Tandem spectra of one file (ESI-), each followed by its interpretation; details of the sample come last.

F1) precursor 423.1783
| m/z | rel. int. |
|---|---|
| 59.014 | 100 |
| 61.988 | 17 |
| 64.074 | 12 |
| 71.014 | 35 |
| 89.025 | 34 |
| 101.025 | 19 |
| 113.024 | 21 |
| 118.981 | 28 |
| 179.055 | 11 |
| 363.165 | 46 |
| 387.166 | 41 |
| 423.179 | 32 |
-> By mass alone: 113.024 C5H5O3-, 101.025 C4H5O3-, 89.025 C3H5O3-, 71.014 C3H3O2-, 59.014 C2H3O2-. Often a marker: 113.024 (hexuronic acid or hexose fragment), 89.025 (lactate); isomers are possible. CE 27.5.

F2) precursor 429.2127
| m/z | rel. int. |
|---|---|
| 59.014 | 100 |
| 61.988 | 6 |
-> Ion C21H33O9-, likely [M-H]- of C21H34O9; structure open. (p = 0.71). CE 27.5.
Fragment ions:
  m/z 59.014 C2H3O2-

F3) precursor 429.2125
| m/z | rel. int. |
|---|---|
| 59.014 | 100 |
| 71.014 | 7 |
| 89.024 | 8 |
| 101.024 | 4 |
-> Ion C21H33O9-, likely [M-H]- of C21H34O9; structure open. (p = 0.74). CE 27.5.
Fragment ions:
  m/z 101.024 C4H5O3-
  m/z 89.024 C3H5O3-
  m/z 71.014 C3H3O2-
  m/z 59.014 C2H3O2-

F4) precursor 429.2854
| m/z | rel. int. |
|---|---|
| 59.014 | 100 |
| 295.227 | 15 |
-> Ion formula probably C23H41O7-. (p = 0.67). CE 27.5.
Fragment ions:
  m/z 59.014 C2H3O2-

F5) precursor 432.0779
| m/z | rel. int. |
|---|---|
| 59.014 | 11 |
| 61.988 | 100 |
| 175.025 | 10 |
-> Candidate ion formulas, none certain: C16H18NO13- 0.71; C20H20NO6P2- 0.14. Under C16H18NO13-: peaks explained: 175.025 C6H7O6-, 59.014 C2H3O2-. CE 27.5.

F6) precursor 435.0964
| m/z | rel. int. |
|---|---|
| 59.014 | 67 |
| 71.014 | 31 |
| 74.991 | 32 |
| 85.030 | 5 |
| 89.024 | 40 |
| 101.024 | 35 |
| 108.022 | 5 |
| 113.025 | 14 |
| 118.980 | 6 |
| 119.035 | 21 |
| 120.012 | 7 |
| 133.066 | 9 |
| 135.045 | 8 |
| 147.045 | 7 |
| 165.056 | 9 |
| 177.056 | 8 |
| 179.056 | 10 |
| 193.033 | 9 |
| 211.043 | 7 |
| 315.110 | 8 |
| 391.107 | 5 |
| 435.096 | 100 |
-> Candidate ion formulas, none certain: C17H23O11S- 0.46. By mass alone: 133.066 C9H9O-, 119.035 C4H7O4-, 113.025 C5H5O3-, 101.024 C4H5O3-, 89.024 C3H5O3-, 85.030 C4H5O2-, 71.014 C3H3O2-, 59.014 C2H3O2-. Often a marker: 113.025 (hexuronic acid or hexose fragment), 89.024 (lactate); isomers are possible. CE 27.5.

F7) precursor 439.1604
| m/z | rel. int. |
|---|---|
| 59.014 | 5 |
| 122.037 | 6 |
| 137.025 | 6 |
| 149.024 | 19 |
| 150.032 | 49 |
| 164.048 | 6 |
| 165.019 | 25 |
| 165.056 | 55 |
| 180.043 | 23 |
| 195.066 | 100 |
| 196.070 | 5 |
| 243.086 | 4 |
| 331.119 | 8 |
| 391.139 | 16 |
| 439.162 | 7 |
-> [M-H]- of C21H28O10; best candidate, uncertain: COc1cc(C(O)C(CO)Oc2c(OC)cc(C(O)C(O)CO)cc2OC)ccc1O. (p = 0.64). CE 27.5.
Fragment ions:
  m/z 439.162 precursor
  m/z 331.119 C18H19O6- (C3H8O4 lost)
  m/z 195.066 C10H11O4-
  m/z 180.043 C9H8O4-•
  m/z 165.056 C9H9O3-
  m/z 165.019 C8H5O4-
  m/z 150.032 C8H6O3-•
  m/z 149.024 C8H5O3-
  m/z 137.025 C7H5O3-
  m/z 59.014 C2H3O2-
Possible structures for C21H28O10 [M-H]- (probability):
  64% COc1cc(C(O)C(CO)Oc2c(OC)cc(C(O)C(O)CO)cc2OC)ccc1O
  36% none of these

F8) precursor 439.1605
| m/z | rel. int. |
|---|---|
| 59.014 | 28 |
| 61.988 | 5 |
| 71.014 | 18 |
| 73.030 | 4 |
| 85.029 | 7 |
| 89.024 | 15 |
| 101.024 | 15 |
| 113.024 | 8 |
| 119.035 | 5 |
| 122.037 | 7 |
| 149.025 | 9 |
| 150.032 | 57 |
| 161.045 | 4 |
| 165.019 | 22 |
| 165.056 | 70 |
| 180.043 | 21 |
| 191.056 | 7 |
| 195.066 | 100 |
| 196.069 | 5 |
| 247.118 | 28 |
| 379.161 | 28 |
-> [M-H]- of C21H28O10; best candidate, uncertain: COc1cc(C(O)C(CO)Oc2c(OC)cc(C(O)C(O)CO)cc2OC)ccc1O. (p = 0.61). CE 27.5.
Fragment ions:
  m/z 247.118 C11H19O6- (C10H8O4 lost)
  m/z 195.066 C10H11O4-
  m/z 191.056 C7H11O6-
  m/z 180.043 C9H8O4-•
  m/z 165.056 C9H9O3-
  m/z 165.019 C8H5O4-
  m/z 161.045 C6H9O5-
  m/z 150.032 C8H6O3-•
  m/z 149.025 C8H5O3-
  m/z 119.035 C4H7O4-
  m/z 113.024 C5H5O3-
  m/z 101.024 C4H5O3-
  m/z 89.024 C3H5O3-
  m/z 85.029 C4H5O2-
  m/z 73.030 C3H5O2-
  m/z 71.014 C3H3O2-
  m/z 59.014 C2H3O2-
Possible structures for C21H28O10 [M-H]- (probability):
  61% COc1cc(C(O)C(CO)Oc2c(OC)cc(C(O)C(O)CO)cc2OC)ccc1O
  39% none of these

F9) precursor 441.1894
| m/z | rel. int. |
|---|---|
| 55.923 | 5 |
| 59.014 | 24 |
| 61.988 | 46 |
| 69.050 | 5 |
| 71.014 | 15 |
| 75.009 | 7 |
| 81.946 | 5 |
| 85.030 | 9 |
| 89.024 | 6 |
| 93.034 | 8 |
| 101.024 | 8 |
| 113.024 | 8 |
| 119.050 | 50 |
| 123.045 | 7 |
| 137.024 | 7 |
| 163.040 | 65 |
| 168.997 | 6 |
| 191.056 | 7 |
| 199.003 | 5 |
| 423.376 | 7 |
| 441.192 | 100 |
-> Candidate ion formulas, none certain: C20H29N2O9- 0.08. By mass alone: 123.045 C7H7O2-, 113.024 C5H5O3-, 101.024 C4H5O3-, 93.034 C6H5O-, 89.024 C3H5O3-, 85.030 C4H5O2-, 75.009 C2H3O3-, 71.014 C3H3O2-, 59.014 C2H3O2-. CE 27.5.

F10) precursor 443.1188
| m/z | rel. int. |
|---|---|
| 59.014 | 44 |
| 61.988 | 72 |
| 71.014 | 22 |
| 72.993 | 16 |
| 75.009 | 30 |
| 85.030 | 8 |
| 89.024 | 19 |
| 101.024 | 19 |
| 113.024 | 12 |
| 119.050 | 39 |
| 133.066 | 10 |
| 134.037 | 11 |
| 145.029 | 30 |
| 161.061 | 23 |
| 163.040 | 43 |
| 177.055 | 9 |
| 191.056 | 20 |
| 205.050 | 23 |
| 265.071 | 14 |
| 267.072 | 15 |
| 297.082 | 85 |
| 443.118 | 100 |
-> The ion is C19H23O12-. (p = 1.00). CE 27.5.
Fragment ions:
  m/z 443.118 precursor
  m/z 265.071 C13H13O6- (C6H10O6 lost)
  m/z 205.050 C11H9O4-
  m/z 191.056 C7H11O6-
  m/z 163.040 C9H7O3-
  m/z 161.061 C10H9O2-
  m/z 145.029 C9H5O2-
  m/z 134.037 C8H6O2-•
  m/z 133.066 C9H9O-
  m/z 119.050 C8H7O-
  m/z 113.024 C5H5O3-
  m/z 101.024 C4H5O3-
  m/z 89.024 C3H5O3-
  m/z 85.030 C4H5O2-
  m/z 75.009 C2H3O3-
  m/z 72.993 C2HO3-
  m/z 71.014 C3H3O2-
  m/z 59.014 C2H3O2-

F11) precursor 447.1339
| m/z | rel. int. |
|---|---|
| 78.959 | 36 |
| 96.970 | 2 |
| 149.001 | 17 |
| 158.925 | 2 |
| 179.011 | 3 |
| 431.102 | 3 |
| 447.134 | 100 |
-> Ion formula probably C19H29O8P2-. (p = 0.57). CE 27.5.
Fragment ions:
  m/z 447.134 precursor
  m/z 179.011 C5H8O5P-
  m/z 149.001 C4H6O4P-
  m/z 96.970 H2O4P-
  m/z 78.959 O3P-
Possible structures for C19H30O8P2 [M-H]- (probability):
  47% CC(C)(C)c1ccc(OP2(=O)OCC3(COP(=O)(O)OC3)CO2)c(C(C)(C)C)c1
  53% none of these

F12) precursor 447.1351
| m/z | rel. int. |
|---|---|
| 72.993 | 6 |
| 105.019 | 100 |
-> Candidate ion formulas, none certain: C15H27O15- 0.24. By mass alone: 105.019 C3H5O4-, 72.993 C2HO3-. CE 27.5.

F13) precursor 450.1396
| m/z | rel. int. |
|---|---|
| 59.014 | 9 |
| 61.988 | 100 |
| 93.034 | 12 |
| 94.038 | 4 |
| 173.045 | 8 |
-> By mass alone: 93.034 C6H5O-, 59.014 C2H3O2-. CE 27.5.

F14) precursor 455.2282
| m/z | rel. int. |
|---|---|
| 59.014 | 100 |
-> Ion C23H35O9-, likely [M+HCOO]- of C22H34O7; structure open. (p = 0.75). CE 27.5.
Fragment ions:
  m/z 59.014 C2H3O2-
Possible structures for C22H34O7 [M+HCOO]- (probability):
  16% Forskolin, C=CC1(C)CC(=O)C2(O)C(C)(O1)C(OC(C)=O)C(O)C1C(C)(C)CCC(O)C12C
  84% none of these

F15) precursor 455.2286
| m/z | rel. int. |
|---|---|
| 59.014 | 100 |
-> Ion C23H35O9-, likely [M+HCOO]- of C22H34O7; structure open. (p = 0.75). CE 27.5.
Fragment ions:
  m/z 59.014 C2H3O2-
Possible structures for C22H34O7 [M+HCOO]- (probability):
  16% Forskolin, C=CC1(C)CC(=O)C2(O)C(C)(O1)C(OC(C)=O)C(O)C1C(C)(C)CCC(O)C12C
  84% none of these

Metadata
Source given for the study: Forsythia viridissima
MS platform: Q Exactive
Data set: Reference metabolome of Forsythia viridissima, several tissues, redundant spectra removed
